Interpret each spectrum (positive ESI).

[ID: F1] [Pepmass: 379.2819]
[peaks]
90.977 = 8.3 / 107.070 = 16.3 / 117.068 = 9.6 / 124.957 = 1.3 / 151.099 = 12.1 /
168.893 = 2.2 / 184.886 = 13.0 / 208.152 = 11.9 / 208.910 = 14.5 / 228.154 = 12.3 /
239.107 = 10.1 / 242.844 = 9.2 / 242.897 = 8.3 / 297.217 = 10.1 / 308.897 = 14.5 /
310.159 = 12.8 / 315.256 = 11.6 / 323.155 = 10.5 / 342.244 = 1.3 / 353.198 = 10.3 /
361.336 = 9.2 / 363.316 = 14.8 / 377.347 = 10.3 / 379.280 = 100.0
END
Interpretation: Ion formula probably C21H40NaO4+. This ion alone may not settle the call. Much of the strong signal is not assigned to this ion. RT = 8.4 min

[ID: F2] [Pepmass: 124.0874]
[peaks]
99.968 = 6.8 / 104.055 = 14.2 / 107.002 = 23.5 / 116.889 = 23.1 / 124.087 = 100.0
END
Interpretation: Ion formula probably C6H10N3+. RT = 8.6 min

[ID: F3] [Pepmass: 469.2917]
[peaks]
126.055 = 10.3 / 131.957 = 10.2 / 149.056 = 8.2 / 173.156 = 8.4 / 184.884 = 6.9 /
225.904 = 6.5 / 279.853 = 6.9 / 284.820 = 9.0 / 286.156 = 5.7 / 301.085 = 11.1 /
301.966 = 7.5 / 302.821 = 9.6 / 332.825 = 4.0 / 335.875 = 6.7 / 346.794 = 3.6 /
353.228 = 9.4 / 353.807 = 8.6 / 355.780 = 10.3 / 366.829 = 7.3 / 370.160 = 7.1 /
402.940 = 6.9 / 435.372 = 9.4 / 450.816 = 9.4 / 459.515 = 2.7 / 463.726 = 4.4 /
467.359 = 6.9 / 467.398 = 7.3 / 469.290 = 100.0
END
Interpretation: Ion formula probably C27H42NaO5+. This ion alone may not settle the call. RT = 8.7 min

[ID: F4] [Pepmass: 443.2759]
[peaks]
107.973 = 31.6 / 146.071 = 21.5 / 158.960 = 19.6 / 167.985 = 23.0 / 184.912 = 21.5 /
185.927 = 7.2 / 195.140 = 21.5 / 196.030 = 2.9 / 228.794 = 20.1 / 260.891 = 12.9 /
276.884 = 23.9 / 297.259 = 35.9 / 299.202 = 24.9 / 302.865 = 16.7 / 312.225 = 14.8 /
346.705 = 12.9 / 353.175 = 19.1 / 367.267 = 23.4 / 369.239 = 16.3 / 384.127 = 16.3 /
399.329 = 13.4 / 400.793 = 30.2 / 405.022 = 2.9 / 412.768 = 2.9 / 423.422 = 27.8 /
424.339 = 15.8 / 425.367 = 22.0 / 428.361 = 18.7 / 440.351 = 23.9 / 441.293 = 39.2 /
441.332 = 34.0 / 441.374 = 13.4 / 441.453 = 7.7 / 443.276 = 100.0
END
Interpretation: Ion formula probably C25H40NaO5+. This ion alone may not settle the call. Much of the strong signal is not assigned to this ion. RT = 8.6 min

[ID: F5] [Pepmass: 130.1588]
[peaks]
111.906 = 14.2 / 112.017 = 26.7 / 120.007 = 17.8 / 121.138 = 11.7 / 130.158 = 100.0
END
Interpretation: Ion formula probably C8H20N+. RT = 8.9 min

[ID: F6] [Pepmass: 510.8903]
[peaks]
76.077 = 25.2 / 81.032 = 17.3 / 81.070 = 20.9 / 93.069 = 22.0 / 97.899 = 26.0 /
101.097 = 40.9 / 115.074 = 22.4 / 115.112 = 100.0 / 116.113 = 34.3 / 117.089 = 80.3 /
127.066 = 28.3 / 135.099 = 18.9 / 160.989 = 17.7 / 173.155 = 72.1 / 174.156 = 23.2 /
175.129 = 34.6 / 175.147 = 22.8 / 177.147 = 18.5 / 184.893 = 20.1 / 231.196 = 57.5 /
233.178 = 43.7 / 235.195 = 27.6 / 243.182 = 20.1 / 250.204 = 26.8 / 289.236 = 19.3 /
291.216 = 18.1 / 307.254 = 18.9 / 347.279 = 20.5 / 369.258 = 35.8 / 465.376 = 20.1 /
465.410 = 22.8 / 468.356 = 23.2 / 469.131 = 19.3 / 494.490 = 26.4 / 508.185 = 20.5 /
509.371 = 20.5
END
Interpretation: Small ions: 173.155 C10H21O2+, 101.097 C6H13O+, 81.070 C6H9+, 76.077 C3H10NO+. RT = 8.5 min

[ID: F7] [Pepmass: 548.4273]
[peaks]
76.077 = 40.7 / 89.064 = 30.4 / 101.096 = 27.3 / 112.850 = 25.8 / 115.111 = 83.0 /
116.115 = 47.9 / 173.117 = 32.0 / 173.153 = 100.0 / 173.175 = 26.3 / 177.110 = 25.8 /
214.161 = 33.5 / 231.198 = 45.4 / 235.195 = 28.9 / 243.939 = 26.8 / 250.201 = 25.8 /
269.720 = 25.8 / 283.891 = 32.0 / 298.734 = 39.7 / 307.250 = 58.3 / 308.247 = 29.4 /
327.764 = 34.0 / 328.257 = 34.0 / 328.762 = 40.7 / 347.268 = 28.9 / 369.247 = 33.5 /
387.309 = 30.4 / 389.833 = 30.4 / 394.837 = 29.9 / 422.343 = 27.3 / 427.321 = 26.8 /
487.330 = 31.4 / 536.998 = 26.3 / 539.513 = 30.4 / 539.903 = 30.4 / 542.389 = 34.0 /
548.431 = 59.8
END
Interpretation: Small ions: 173.175 C8H21N4+, 76.077 C3H10NO+. RT = 8.7 min

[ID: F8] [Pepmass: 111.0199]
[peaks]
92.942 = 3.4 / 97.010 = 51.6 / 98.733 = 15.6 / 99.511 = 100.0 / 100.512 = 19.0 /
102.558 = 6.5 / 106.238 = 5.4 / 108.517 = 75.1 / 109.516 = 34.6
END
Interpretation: Ion formula probably C2H8O3P+. This scan alone may not settle the call. Much of the strong signal is not assigned to this ion. RT = 8.4 min

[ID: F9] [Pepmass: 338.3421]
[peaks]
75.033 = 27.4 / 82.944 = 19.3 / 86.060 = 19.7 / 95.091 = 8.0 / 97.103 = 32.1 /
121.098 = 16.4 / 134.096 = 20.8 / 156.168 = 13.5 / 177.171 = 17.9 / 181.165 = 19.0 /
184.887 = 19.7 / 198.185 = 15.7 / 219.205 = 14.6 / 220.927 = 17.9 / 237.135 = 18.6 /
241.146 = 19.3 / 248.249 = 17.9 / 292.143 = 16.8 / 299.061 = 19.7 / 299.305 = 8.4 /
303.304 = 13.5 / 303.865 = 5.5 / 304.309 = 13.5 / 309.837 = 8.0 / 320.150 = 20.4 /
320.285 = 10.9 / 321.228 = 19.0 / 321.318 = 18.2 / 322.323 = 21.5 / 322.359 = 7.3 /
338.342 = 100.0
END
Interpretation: Ion formula probably C22H44NO+. This scan alone may not settle the call. RT = 8.7 min

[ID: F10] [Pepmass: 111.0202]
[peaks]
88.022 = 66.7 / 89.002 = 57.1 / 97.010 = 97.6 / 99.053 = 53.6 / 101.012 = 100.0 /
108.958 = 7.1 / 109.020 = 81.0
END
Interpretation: Ion formula probably C2H8O3P+. This scan alone may not settle the call. Much of the strong signal is not assigned to this ion. RT = 8.4 min

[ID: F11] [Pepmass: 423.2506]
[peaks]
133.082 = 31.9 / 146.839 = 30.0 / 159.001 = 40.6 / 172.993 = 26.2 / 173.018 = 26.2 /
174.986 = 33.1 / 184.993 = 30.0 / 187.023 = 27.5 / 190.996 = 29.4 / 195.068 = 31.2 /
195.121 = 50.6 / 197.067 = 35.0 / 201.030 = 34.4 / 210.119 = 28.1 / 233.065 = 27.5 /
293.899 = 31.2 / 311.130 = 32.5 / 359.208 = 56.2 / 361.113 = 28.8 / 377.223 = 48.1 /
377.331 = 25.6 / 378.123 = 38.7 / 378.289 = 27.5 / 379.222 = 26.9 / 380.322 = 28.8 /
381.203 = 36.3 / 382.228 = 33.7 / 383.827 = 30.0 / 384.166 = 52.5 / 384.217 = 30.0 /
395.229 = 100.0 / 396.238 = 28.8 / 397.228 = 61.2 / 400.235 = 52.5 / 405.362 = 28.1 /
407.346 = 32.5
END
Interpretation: Losses from the precursor: HCN to 396.238, C3H6 to 381.203. RT = 8.5 min

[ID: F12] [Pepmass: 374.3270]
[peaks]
85.106 = 9.0 / 107.074 = 9.8 / 121.101 = 9.4 C9H13+ / 145.122 = 9.4 C8H17O2+ / 184.890 = 6.2 /
213.185 = 100.0 C13H25O2+ / 214.186 = 20.0 / 215.986 = 7.3 / 226.946 = 8.5 / 238.947 = 11.0 /
306.895 = 9.4 / 326.807 = 9.4 / 328.199 = 8.5 / 339.319 = 12.7 / 353.235 = 8.1 /
357.331 = 9.4 / 358.305 = 6.3 / 367.202 = 9.8 / 372.305 = 8.8
END
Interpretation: Ion formula probably C21H44NO4+. This scan alone may not settle the call. Estimated probability 0.78. RT = 8.4 min

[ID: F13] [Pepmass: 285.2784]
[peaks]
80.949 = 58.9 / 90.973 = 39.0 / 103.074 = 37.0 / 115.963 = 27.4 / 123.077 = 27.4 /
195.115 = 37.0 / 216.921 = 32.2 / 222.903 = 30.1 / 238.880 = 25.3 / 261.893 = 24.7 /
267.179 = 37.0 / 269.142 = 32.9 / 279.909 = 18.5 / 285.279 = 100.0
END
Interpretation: Ion formula probably C18H37O2+. This scan alone may not settle the call. Much of the strong signal is not assigned to this ion. RT = 8.5 min

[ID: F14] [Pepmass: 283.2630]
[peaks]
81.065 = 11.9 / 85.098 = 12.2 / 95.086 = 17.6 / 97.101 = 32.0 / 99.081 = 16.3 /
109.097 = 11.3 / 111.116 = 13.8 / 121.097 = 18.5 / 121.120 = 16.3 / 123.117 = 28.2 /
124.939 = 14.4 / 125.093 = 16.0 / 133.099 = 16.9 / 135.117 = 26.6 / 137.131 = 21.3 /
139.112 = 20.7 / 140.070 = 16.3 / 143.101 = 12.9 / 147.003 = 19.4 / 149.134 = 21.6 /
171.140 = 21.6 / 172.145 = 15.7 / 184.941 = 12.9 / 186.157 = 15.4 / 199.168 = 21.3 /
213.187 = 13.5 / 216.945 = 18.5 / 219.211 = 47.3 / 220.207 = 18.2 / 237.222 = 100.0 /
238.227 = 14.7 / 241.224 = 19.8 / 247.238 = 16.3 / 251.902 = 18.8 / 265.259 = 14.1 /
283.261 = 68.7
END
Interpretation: Likely the lipid FA 16:1 ethyl ester (C18H34O2, [M+H]+). RT = 8.7 min

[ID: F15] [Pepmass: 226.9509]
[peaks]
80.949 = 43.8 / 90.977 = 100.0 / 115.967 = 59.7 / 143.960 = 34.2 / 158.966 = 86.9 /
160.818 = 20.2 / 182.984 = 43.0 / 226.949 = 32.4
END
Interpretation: Reads as inorganic or metal-containing ion. This scan alone may not settle the call. Estimated probability 0.78. RT = 8.6 min

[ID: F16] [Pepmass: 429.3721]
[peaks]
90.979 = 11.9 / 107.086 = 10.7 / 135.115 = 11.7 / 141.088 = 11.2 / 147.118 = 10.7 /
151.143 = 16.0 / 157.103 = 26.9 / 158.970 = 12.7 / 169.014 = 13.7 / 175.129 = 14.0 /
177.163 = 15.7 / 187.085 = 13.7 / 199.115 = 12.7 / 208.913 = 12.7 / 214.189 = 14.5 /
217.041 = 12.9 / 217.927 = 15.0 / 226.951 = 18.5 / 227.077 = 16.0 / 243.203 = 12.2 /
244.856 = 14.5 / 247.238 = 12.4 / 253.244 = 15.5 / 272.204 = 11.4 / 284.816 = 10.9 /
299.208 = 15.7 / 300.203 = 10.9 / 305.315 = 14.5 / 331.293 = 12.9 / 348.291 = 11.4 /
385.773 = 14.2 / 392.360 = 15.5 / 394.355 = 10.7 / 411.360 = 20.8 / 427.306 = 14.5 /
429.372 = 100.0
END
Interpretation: Ion formula probably C29H49O2+. Much of the strong signal is not assigned to this ion. RT = 8.9 min

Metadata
Source: Homo sapiens
MS platform: maXis
Study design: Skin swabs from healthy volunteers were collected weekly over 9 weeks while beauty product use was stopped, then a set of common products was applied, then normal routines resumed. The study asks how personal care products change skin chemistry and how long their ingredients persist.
Clinical group: healthy
Method: C18 positive ESI, maXis Q-TOF
Treatment: personal products resumed
Material: skin swab, Armpit
Time: week 8
Title: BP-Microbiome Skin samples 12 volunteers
